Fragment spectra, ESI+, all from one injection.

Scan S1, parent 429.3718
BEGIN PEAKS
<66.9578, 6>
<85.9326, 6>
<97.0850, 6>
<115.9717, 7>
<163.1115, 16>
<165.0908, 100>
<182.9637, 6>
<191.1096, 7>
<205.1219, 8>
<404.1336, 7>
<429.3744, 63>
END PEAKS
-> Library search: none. Formula candidates: C29H49O2+ 0.48.

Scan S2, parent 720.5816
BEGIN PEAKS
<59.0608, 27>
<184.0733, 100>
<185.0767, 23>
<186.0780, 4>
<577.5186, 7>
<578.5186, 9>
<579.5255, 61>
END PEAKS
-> Probably PC O-32:1, C40H80NO7P, as [M+H]+. What was isolated is the M+2 isotope of that ion. Estimated probability 0.85.

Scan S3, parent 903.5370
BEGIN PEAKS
<62.9019, 10>
<113.9155, 12>
<130.8638, 12>
<137.1472, 15>
<151.1909, 16>
<184.0746, 12>
<286.9276, 13>
<287.7830, 14>
<298.9935, 100> (C6H13KO9P+)
<463.0978, 13>
<715.4333, 16> (C36H69KO9P+)
<759.6764, 19>
END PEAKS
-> Probably PI 36:1, C45H85O13P, as [M+K]+. Another ion of the same compound would help confirm this. Estimated probability 0.84.

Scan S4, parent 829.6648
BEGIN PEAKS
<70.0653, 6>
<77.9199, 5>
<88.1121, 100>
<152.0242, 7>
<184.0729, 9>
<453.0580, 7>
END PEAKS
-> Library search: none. Formula: undetermined. Fragments with one fitting formula: 88.1121 C5H14N+, 70.0653 C4H8N+.

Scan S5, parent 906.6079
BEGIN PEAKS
<71.5628, 4>
<197.8842, 4>
<251.1051, 5> (C10H20O5P+)
<629.5493, 100> (C41H73O4+)
END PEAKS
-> C47H89NO13P+; most likely C47H85O13P as [M+NH4]+. No structure assigned. Estimated probability 0.81.

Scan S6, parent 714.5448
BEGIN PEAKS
<83.9127, 13>
<325.2738, 100> (C20H37O3+)
<330.7578, 18>
<337.2731, 27> (C21H37O3+)
<351.2896, 73> (C22H39O3+)
<369.7462, 17>
<395.8943, 17>
<430.9757, 19>
<461.1279, 19>
<465.8051, 20>
END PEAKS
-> Best ion formula, uncertain: C40H77NO7P+. Likely class: Glycerophospholipids. Estimated probability 0.72.

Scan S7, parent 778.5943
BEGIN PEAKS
<184.0733, 100> (C5H15NO4P+)
<637.5214, 7>
<778.5934, 5> (precursor)
END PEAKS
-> Best ion formula, uncertain: C42H85NO9P+. Likely class: Glycerophospholipids. Estimated probability 0.64.

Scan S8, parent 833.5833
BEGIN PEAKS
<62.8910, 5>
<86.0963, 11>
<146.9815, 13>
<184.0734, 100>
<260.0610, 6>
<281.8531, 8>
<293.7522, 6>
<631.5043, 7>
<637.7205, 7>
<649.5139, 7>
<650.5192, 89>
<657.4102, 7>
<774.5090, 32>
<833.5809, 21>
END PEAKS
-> Best ion formula, uncertain: C46H84NNaO8P+. What was isolated is the M+1 isotope of that ion. Estimated probability 0.78.

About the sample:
Source: Homo sapiens
Mass spectrometer: Thermo Q Exactive Orbitrap
Preparation in this study: Single-phase butanol-methanol (1:1) extraction from cell plates with Splash Lipidomix internal standard; CSH C18 reversed-phase UPLC, Q Exactive Orbitrap, positive and negative ESI.
This injection: strain: LNCaP AI; extract: butanol-methanol (1:1); method: positive polarity, reversed-phase C18; material: LNCaP AI cells; chromatography: Reversed phase; Acquity CSH C18 (100 x 2.1mm, 1.7um)
Title: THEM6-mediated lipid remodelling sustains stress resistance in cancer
